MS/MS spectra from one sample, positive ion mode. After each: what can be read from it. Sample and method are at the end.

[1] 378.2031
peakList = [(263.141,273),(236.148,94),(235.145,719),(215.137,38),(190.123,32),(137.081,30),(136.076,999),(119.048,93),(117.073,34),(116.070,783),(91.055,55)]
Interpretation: [M+H]+ of C19H27N3O5; a weak lead is Tyr-Val-Pro, CC(C)C(NC(=O)C(N)Cc1ccc(O)cc1)C(=O)N1CCCC1C(=O)O or something close to it. Class: Carboxylic acids and derivatives. (p = 0.52). It comes off at 1.7 min.
Candidates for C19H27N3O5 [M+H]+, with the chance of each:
Val-Tyr-Pro, CC(C)C(N)C(=O)NC(Cc1ccc(O)cc1)C(=O)N1CCCC1C(=O)O, p=0.27
Tyr-Val-Pro, CC(C)C(NC(=O)C(N)Cc1ccc(O)cc1)C(=O)N1CCCC1C(=O)O, p=0.20
other, p=0.53
Peak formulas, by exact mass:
91.055: C7H7+
116.070: C5H10NO2+
119.048: C8H7O+
136.076: C8H10NO+
235.145: C13H19N2O2+

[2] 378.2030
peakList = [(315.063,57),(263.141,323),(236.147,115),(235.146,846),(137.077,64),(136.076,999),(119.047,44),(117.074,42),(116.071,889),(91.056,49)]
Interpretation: [M+H]+ of C19H27N3O5; a weak lead is Tyr-Val-Pro, CC(C)C(NC(=O)C(N)Cc1ccc(O)cc1)C(=O)N1CCCC1C(=O)O or something close to it. Class: Carboxylic acids and derivatives. (p = 0.52). It comes off at 1.7 min.
Candidates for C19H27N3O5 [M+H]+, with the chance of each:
Val-Tyr-Pro, CC(C)C(N)C(=O)NC(Cc1ccc(O)cc1)C(=O)N1CCCC1C(=O)O, p=0.27
Tyr-Val-Pro, CC(C)C(NC(=O)C(N)Cc1ccc(O)cc1)C(=O)N1CCCC1C(=O)O, p=0.20
other, p=0.53
Peak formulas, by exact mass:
116.071: C5H10NO2+
136.076: C8H10NO+

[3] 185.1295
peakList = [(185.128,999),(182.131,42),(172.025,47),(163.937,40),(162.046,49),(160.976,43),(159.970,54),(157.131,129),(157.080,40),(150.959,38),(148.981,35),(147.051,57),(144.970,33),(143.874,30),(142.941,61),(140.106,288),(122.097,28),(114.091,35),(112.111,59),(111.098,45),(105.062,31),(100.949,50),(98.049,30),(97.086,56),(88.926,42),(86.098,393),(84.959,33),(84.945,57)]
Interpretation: Ion C9H17N2O2+, likely [M+H]+ of C9H16N2O2; structure open. It comes off at 1.8 min.

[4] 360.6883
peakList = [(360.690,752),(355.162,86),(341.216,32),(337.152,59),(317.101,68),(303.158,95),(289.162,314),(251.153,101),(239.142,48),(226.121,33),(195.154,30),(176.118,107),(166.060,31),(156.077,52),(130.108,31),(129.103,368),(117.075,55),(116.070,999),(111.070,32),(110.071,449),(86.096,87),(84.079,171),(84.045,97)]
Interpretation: By mass alone: 116.070 C5H10NO2+, 86.096 C5H12N+, 84.079 C5H10N+, 84.045 C4H6NO+. Possible markers: 84.079 (lysine or pipecolate immonium). It comes off at 1.7 min.

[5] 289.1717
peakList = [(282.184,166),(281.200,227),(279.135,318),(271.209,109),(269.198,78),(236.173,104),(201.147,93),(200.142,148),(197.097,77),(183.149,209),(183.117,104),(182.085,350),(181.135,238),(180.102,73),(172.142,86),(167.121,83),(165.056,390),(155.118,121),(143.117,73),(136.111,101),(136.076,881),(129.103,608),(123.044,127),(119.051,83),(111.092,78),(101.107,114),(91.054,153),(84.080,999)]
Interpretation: By mass alone: 111.092 C6H11N2+, 101.107 C5H13N2+, 84.080 C5H10N+. Possible markers: 84.080 (lysine or pipecolate immonium). It comes off at 1.7 min.

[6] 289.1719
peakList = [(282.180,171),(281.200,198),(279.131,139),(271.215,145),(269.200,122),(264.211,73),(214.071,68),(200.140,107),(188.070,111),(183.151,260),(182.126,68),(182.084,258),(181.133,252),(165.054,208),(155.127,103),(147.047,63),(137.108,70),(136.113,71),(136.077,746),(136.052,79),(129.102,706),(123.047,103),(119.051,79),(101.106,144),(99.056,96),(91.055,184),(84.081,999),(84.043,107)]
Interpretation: By mass alone: 137.108 C8H13N2+, 136.113 C9H14N+, 101.106 C5H13N2+, 99.056 C4H7N2O+, 84.081 C5H10N+. Possible markers: 84.081 (lysine or pipecolate immonium). It comes off at 1.7 min.

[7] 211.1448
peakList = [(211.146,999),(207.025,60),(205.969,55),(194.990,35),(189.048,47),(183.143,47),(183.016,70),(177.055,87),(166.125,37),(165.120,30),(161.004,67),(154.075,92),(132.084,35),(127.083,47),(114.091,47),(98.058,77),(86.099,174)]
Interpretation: Tentative composition C11H19N2O2+. Possibly formed in the source. It comes off at 1.8 min.

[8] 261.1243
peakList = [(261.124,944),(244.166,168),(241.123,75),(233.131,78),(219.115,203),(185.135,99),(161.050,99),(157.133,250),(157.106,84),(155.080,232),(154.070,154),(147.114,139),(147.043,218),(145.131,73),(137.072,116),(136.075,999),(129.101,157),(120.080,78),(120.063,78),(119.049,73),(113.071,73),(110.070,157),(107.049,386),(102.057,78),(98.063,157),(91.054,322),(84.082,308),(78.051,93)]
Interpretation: [M+H]+ of C14H16N2O3; a weak lead is cyclo(tyrosyl-prolyl), O=C1NC(Cc2ccc(O)cc2)C(=O)N2CCCC12 or something close to it. Class: Carboxylic acids and derivatives. (p = 0.57). It comes off at 1.7 min.
Candidates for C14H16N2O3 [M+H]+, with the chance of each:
cyclo(tyrosyl-prolyl), O=C1NC(Cc2ccc(O)cc2)C(=O)N2CCCC12, p=0.57
other, p=0.43
Peak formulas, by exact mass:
91.054: C7H7+
107.049: C7H7O+
113.071: C5H9N2O+
119.049: C8H7O+
120.080: C8H10N+
129.101: C6H13N2O+
136.075: C8H10NO+
137.072: C7H9N2O+
147.043: C9H7O2+
155.080: C7H11N2O2+
261.124: C14H17N2O3+ precursor

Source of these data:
Source given for the study: Escherichia coli
MS platform: maXis 4G
Sample: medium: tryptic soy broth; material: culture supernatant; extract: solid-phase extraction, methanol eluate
Data set: AMG Bloom Attack
